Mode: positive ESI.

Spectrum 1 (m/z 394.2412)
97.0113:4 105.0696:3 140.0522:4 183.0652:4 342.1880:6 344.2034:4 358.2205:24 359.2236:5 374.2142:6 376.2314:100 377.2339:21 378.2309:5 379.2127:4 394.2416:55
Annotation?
Tentative composition C22H36NO3S+. A better scan would help confirm this. Estimated probability 0.82. Retention time: 171 s.
Peak assignments: m/z 97.0113 C5H5S+ | m/z 342.1880 C21H28NOS+ (loss of CH8O2) | m/z 358.2205 C22H32NOS+ (loss of 2 H2O) | m/z 376.2314 C22H34NO2S+ (loss of H2O) | m/z 394.2416 C22H36NO3S+ (precursor)

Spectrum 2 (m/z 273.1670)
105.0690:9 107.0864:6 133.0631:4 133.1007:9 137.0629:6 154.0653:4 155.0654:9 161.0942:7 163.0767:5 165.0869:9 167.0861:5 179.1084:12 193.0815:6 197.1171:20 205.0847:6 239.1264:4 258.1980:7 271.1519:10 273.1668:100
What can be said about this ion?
Small ions: 133.1007 C10H13+, 107.0864 C8H11+. Formula: undetermined. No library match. Retention time: 162 s.

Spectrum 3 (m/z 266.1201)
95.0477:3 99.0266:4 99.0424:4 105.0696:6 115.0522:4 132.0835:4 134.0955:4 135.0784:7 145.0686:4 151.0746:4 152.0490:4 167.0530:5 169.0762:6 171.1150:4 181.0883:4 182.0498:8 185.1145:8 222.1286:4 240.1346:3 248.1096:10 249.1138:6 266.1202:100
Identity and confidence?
Tentative composition C14H20NO2S+. A better scan would help confirm this. Retention time: 164 s.

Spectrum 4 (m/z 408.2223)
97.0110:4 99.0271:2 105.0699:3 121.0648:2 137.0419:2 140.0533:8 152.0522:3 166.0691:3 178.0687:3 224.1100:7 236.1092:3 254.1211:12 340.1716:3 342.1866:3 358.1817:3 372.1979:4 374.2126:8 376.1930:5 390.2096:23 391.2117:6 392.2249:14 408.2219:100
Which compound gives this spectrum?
Tentative composition C22H34NO4S+. Estimated probability 0.76. Retention time: 171 s.
Peak assignments: m/z 97.0110 C5H5S+ | m/z 99.0271 C5H7S+ | m/z 105.0699 C8H9+ | m/z 121.0648 C8H9O+ | m/z 137.0419 C8H9S+ | m/z 140.0533 C7H10NS+ | m/z 152.0522 C8H10NS+ | m/z 166.0691 C9H12NS+ | m/z 178.0687 C10H12NS+ | m/z 224.1100 C12H18NOS+ | m/z 236.1092 C13H18NOS+ | m/z 254.1211 C13H20NO2S+ | m/z 340.1716 C21H26NOS+ (loss of CH8O3) | m/z 342.1866 C21H28NOS+ (loss of CH6O3) | m/z 358.1817 C21H28NO2S+ (loss of CH6O2) | m/z 372.1979 C22H30NO2S+ (loss of 2 H2O) | m/z 376.1930 C21H30NO3S+ (loss of CH4O) | m/z 390.2096 C22H32NO3S+ (loss of H2O) | m/z 408.2219 C22H34NO4S+ (precursor)

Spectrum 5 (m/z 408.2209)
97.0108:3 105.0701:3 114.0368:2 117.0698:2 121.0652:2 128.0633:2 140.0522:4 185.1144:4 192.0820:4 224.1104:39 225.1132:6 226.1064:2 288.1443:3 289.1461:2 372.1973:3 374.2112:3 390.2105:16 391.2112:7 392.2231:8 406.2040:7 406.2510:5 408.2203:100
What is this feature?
Tentative composition C22H34NO4S+. Estimated probability 0.65. Retention time: 168 s.
Peak assignments: m/z 97.0108 C5H5S+ | m/z 105.0701 C8H9+ | m/z 114.0368 C5H8NS+ | m/z 117.0698 C9H9+ | m/z 121.0652 C8H9O+ | m/z 140.0522 C7H10NS+ | m/z 224.1104 C12H18NOS+ | m/z 226.1064 C11H16NO4+ | m/z 289.1461 C14H25O4S+ | m/z 372.1973 C22H30NO2S+ (loss of 2 H2O) | m/z 390.2105 C22H32NO3S+ (loss of H2O) | m/z 408.2203 C22H34NO4S+ (precursor)

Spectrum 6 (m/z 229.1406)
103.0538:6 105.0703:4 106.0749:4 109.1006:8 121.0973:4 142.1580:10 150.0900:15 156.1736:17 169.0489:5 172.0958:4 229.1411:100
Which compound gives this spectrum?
Formula: undetermined. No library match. Retention time: 164 s.

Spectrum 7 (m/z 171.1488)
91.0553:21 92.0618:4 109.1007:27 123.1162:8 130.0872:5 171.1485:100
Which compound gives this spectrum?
Small ions: 123.1162 C9H15+, 109.1007 C8H13+. Formula: undetermined. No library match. Retention time: 172 s.

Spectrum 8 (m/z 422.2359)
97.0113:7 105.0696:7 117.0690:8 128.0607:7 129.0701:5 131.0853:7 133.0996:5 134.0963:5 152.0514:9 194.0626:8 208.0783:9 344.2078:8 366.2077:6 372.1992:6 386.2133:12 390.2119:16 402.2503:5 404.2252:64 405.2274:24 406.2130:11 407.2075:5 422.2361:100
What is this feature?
Tentative composition C23H36NO4S+. Estimated probability 0.51. Retention time: 177 s.
Peak assignments: m/z 97.0113 C5H5S+ | m/z 105.0696 C8H9+ | m/z 117.0690 C9H9+ | m/z 129.0701 C10H9+ | m/z 131.0853 C10H11+ | m/z 134.0963 C9H12N+ | m/z 194.0626 C10H12NOS+ | m/z 208.0783 C11H14NOS+ | m/z 366.2077 C20H32NO3S+ (loss of C3H4O) | m/z 372.1992 C22H30NO2S+ (loss of CH6O2) | m/z 386.2133 C23H32NO2S+ (loss of 2 H2O) | m/z 390.2119 C22H32NO3S+ (loss of CH4O) | m/z 404.2252 C23H34NO3S+ (loss of H2O) | m/z 422.2361 C23H36NO4S+ (precursor)

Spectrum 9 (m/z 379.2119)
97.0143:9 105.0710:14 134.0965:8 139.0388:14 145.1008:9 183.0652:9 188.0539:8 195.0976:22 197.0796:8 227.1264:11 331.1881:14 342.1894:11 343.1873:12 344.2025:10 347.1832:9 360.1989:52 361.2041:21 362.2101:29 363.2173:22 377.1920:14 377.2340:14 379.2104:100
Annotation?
Likely formula C21H30O6 ([M+H]+, ion C21H31O6+). Retention time: 171 s.

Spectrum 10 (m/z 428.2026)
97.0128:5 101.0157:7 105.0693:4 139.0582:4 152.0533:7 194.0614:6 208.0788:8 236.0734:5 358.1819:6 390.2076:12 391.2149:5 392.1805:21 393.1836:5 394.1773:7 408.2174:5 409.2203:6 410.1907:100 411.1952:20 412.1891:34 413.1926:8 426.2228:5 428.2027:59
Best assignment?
Neutral losses: H2O to 410.1907, 2 H2O to 392.1805. Formula: undetermined. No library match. Retention time: 179 s.

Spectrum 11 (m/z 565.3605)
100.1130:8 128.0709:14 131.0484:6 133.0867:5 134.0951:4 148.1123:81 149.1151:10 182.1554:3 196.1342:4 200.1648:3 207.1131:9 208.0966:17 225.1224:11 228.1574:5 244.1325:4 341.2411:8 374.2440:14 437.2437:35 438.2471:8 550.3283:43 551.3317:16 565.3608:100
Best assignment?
Small ions: 148.1123 C10H14N+, 133.0867 C6H13O3+, 128.0709 C6H10NO2+, 100.1130 C6H14N+. Formula: undetermined. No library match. Retention time: 180 s.

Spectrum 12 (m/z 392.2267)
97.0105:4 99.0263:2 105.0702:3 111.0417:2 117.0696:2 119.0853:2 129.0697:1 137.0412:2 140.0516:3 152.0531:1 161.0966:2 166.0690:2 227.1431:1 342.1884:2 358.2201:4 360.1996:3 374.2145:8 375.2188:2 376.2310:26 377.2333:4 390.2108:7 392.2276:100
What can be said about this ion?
Tentative composition C22H34NO3S+. Retention time: 178 s.

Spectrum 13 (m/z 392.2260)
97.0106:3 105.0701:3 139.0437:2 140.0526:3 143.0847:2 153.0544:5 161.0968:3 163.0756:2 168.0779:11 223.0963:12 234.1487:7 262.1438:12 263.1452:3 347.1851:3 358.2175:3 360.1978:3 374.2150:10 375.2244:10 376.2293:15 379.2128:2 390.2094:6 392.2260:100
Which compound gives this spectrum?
Neutral losses: H2O to 374.2150, CH4O to 360.1978. Small ions: 143.0847 C11H11+, 105.0701 C8H9+. Formula: undetermined. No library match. Retention time: 180 s.

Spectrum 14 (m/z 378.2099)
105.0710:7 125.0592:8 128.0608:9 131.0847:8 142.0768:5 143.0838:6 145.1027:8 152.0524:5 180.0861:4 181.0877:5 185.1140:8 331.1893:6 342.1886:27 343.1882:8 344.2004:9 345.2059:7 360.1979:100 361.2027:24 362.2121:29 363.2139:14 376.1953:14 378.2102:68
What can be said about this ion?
Tentative composition C21H32NO3S+. Estimated probability 0.51. Retention time: 168 s.
Peak assignments: m/z 125.0592 C7H9O2+ | m/z 131.0847 C10H11+ | m/z 152.0524 C8H10NS+ | m/z 342.1886 C21H28NOS+ (loss of 2 H2O) | m/z 360.1979 C21H30NO2S+ (loss of H2O) | m/z 378.2102 C21H32NO3S+ (precursor)

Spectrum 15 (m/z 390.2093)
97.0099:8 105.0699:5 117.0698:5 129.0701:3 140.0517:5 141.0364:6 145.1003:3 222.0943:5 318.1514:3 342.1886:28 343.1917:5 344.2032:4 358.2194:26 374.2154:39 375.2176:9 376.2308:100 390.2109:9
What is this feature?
Tentative composition C22H32NO3S+. A better scan would help confirm this. Much of the strong signal is not assigned to this ion. Retention time: 171 s.

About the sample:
Organism: Cyanobacteria
Mass spectrometer: maXis
Dataset: Cyanobacteria Plate 32 33 34
Accession: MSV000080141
